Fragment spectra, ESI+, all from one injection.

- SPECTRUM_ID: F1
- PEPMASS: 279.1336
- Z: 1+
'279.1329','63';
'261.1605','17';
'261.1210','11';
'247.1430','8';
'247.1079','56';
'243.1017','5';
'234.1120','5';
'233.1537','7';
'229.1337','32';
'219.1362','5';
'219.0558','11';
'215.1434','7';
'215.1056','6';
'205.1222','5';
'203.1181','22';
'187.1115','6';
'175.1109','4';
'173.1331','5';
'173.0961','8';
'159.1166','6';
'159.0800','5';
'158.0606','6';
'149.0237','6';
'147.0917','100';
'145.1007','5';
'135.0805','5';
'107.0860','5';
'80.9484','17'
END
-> Losses from the precursor: CH4O to 247.1079, C5H8O4 to 147.0917. Fragment formulas: 247.1079 C13H15N2O3+, 203.1181 C12H15N2O+, 173.0961 C12H13O+, 147.0917 C9H11N2+. Tentative composition C14H19N2O4+. Likely class: Nucleoside and nucleotide analogues. Eluted at 3.3 min.
Chance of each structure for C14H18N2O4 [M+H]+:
- alpha-ribazole, Cc1cc2ncn(C3OC(CO)C(O)C3O)c2cc1C: 46%
- something else: 54%

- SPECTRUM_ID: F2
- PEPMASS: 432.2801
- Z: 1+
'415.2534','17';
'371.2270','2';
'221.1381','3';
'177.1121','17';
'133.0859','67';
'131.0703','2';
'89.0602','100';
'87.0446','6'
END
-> Peaks explained: 415.2534 C18H39O10+, 177.1121 C8H17O4+, 89.0602 C4H9O2+, 87.0446 C4H7O2+. Likely Nonaethylene glycol, OCCOCCOCCOCCOCCOCCOCCOCCOCCO (C18H38O10, [M+NH4]+). Likely class: Organooxygen compounds. Eluted at 3.9 min.
Chance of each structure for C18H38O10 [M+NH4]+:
- Nonaethylene glycol, OCCOCCOCCOCCOCCOCCOCCOCCOCCO: 88%
- something else: 12%

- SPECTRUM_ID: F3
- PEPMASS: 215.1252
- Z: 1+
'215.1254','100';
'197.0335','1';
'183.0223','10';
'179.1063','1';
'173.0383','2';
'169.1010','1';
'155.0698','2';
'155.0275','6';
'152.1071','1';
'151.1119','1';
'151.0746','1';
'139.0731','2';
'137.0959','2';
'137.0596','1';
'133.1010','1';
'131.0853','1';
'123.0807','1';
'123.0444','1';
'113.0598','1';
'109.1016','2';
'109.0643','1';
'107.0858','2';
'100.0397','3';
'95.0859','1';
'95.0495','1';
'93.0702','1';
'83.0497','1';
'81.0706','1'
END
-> Composition C7H15N6O2+; not identified further. A better scan would help confirm this. Eluted at 3.4 min.

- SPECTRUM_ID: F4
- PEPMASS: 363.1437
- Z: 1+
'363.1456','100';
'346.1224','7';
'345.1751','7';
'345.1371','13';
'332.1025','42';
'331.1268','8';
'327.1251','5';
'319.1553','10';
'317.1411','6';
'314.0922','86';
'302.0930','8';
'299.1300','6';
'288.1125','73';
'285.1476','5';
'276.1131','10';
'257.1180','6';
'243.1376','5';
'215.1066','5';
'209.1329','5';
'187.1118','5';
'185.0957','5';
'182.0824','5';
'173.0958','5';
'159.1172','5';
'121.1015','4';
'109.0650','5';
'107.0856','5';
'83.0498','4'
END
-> Losses from the precursor: CO2 to 319.1553. Composition C19H23O7+; not identified further. A better scan would help confirm this. Much of the strong signal is not assigned to this ion. Eluted at 4.1 min.

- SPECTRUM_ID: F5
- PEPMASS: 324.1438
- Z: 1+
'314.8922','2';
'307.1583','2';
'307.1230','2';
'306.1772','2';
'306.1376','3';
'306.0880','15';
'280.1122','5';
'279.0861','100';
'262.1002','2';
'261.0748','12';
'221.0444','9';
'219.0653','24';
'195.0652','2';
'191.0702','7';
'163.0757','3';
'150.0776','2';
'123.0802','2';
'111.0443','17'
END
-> Losses from the precursor: C2H7N to 279.0861. Tentative composition C16H22NO6+. Eluted at 3.1 min.

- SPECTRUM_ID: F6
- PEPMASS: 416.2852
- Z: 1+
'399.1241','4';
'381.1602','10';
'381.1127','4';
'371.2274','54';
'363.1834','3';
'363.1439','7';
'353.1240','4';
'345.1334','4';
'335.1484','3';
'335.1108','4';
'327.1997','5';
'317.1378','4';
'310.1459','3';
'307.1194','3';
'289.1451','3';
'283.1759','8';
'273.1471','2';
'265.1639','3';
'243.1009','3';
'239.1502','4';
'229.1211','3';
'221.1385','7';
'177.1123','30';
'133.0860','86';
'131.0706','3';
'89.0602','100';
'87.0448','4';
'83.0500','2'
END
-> Losses from the precursor: C2H7N to 371.2274. Assigned ions: 371.2274 C16H35O9+, 177.1123 C8H17O4+, 89.0602 C4H9O2+. Likely formula C18H38O9 ([M+NH4]+, ion C18H42NO9+). Eluted at 3.7 min.
Chance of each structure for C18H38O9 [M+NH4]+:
- 3,6,9,12,15,18,21,24-octaoxahexacosan-1-ol, CCOCCOCCOCCOCCOCCOCCOCCOCCO: 41%
- something else: 59%

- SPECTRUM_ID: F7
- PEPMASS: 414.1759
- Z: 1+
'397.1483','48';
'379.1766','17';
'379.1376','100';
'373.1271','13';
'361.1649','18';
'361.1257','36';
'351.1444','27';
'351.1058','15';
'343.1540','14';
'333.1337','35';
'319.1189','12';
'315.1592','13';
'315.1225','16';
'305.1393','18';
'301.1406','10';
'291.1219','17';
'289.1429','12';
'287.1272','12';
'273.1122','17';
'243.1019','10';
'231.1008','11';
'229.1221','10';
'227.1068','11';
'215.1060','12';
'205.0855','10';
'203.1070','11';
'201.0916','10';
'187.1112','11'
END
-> Fragments: 351.1444 C18H23O7+, 333.1337 C18H21O6+, 305.1393 C17H21O5+, 273.1122 C16H17O4+. Likely formula C19H24O9 ([M+NH4]+, ion C19H28NO9+). Eluted at 4.0 min.

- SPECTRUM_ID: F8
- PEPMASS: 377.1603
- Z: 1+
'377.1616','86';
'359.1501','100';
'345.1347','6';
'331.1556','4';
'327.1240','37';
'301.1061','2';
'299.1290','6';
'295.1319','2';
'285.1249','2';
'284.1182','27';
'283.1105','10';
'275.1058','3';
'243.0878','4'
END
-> Losses from the precursor: H2O to 359.1501. Candidate ion formulas, none certain: C21H21N4O3+ 0.88. The first would be C21H20N4O3 as [M+H]+. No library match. Eluted at 3.7 min.

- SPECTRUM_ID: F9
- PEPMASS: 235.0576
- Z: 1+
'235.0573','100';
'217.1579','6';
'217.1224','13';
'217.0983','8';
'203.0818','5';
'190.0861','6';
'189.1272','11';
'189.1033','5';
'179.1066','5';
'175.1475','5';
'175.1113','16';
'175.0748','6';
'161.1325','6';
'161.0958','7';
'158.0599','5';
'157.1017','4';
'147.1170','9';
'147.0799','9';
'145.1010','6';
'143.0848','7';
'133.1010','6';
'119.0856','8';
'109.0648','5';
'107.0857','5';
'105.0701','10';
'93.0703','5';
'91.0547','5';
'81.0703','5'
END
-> Composition C10H12NaO5+; not identified further. This ion alone may not settle the call. Eluted at 3.4 min.

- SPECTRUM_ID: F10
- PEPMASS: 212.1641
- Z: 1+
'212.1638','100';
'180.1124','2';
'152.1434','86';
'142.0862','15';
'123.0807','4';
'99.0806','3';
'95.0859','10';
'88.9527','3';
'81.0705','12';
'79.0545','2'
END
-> Losses from the precursor: C2H4O2 to 152.1434. Likely formula C12H21NO2 ([M+H]+, ion C12H22NO2+). Eluted at 3.3 min.

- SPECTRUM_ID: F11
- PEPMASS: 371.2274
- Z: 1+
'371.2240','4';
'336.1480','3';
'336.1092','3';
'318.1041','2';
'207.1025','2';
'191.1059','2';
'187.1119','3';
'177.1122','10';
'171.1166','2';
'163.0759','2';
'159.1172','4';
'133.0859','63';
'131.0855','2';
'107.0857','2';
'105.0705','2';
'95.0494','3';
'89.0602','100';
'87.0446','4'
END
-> Likely Octaethylene glycol, OCCOCCOCCOCCOCCOCCOCCOCCO (C16H34O9, [M+H]+). Likely class: Organooxygen compounds. Eluted at 3.7 min.
Chance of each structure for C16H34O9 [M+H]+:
- Octaethylene glycol, OCCOCCOCCOCCOCCOCCOCCOCCO: 90%
- something else: 10%

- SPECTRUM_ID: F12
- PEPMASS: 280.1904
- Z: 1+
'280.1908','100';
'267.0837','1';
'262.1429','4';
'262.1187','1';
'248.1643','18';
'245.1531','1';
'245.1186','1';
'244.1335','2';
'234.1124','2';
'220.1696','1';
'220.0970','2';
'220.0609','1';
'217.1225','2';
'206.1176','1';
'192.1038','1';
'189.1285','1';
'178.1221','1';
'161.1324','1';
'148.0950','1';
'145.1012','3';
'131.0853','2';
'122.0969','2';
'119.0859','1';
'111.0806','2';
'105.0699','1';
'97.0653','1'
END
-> Losses from the precursor: CH4O to 248.1643. Main product ions: 248.1643 C15H22NO2+, 217.1225 C14H17O2+, 122.0969 C8H12N+. Likely formula C16H25NO3 ([M+H]+, ion C16H26NO3+). Eluted at 3.3 min.

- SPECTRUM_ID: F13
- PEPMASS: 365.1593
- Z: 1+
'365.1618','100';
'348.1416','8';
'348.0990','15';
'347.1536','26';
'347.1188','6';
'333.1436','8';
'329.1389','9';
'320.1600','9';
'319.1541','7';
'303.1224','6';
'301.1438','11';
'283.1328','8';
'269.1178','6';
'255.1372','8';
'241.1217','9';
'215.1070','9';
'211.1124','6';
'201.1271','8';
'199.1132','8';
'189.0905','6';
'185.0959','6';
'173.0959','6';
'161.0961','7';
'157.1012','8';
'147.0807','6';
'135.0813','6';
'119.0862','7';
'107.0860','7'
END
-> Losses from the precursor: 2 H2O to 329.1389, CH2O2 to 319.1541, CH2O2 + H2O to 301.1438, C6H12O6 to 185.0959. Assigned ions: 329.1389 C19H21O5+, 301.1438 C18H21O4+, 241.1217 C16H17O2+, 215.1070 C14H15O2+, 201.1271 C14H17O+, 157.1012 C12H13+. Composition C19H25O7+; not identified further. Eluted at 4.1 min.
Chance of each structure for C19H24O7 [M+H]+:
- Nagilactone B, CC(C)c1oc(=O)cc2c1C(O)C1OC(=O)C3(C)CC(O)C(O)C2(C)C13: 8%
- 6alpha-hydroxyeurycomalactone, CC1=CC(=O)C(O)C2(C)C1C(O)C(=O)C1(C)C3C(=O)OC(C3C)C(O)C12: 5%
- something else: 87%

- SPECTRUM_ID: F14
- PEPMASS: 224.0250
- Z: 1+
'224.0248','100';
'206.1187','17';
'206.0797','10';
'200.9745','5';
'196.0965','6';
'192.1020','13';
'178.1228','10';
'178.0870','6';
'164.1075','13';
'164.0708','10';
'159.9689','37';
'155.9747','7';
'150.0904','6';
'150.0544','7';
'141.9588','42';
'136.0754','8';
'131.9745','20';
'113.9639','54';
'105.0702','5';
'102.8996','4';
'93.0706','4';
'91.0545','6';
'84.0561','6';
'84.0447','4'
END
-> Likely inorganic or metal-containing ion. Eluted at 3.3 min.

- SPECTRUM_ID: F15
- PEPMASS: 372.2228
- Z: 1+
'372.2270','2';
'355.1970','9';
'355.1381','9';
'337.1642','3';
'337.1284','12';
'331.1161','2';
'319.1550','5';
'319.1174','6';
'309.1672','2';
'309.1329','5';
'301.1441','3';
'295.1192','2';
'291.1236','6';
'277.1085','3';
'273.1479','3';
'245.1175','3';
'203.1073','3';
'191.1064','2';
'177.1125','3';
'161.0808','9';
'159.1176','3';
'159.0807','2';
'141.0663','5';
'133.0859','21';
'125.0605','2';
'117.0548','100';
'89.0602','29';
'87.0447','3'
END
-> Peaks explained: 355.1970 C15H31O9+, 117.0548 C5H9O3+, 89.0602 C4H9O2+. [M+NH4]+ of C15H30O9; a weak lead is COC(=O)COCCOCCOCCOCCOCCOCCO or something close to it. Eluted at 4.1 min.
Chance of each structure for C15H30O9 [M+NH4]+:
- COC(=O)COCCOCCOCCOCCOCCOCCO: 17%
- O=C(O)CCOCCOCCOCCOCCOCCOCCO: 4%
- something else: 79%

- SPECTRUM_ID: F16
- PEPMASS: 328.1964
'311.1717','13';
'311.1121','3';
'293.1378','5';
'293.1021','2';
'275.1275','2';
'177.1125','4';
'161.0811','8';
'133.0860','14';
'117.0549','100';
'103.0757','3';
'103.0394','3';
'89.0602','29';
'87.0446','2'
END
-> Losses from the precursor: NH3 to 311.1717. Main product ions: 311.1717 C13H27O8+, 117.0549 C5H9O3+, 89.0602 C4H9O2+. [M+NH4]+ of C13H26O8; a weak lead is COC(=O)COCCOCCOCCOCCOCCO or something close to it. Eluted at 3.8 min.
Chance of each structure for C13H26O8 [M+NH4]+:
- COC(=O)COCCOCCOCCOCCOCCO: 24%
- something else: 76%

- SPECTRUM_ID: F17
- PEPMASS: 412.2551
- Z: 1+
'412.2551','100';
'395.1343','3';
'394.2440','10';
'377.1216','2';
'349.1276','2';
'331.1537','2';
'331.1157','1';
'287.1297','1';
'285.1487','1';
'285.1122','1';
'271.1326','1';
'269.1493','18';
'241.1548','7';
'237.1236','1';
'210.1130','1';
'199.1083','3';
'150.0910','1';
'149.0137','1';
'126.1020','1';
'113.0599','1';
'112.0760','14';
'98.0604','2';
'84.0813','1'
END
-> Tentative composition C19H34N5O5+. This ion alone may not settle the call. Eluted at 3.2 min.

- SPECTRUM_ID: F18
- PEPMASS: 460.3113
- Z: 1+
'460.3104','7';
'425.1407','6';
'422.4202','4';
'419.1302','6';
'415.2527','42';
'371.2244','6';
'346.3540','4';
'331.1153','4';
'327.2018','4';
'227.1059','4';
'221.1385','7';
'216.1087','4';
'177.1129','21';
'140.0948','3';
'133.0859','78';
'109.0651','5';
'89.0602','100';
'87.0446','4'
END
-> Fragment formulas: 221.1385 C10H21O5+, 177.1129 C8H17O4+, 109.0651 C7H9O+, 89.0602 C4H9O2+, 87.0446 C4H7O2+. Tentatively PEG-10EO, CCOCCOCCOCCOCCOCCOCCOCCOCCOCCO (C20H42O10, [M+NH4]+). Eluted at 3.9 min.
Chance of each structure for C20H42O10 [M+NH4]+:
- PEG-10EO, CCOCCOCCOCCOCCOCCOCCOCCOCCOCCO: 53%
- something else: 47%

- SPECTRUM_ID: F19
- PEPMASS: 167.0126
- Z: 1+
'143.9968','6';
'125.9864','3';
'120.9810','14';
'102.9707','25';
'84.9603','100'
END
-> Likely inorganic or metal-containing ion. Eluted at 3.4 min.

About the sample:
Source given for the study: environmental samples
MS platform: Q Exactive
Preparation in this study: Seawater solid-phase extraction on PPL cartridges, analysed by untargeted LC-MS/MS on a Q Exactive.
Material: coastal sea water DOM
Extract: PPL solid-phase extraction
Dataset: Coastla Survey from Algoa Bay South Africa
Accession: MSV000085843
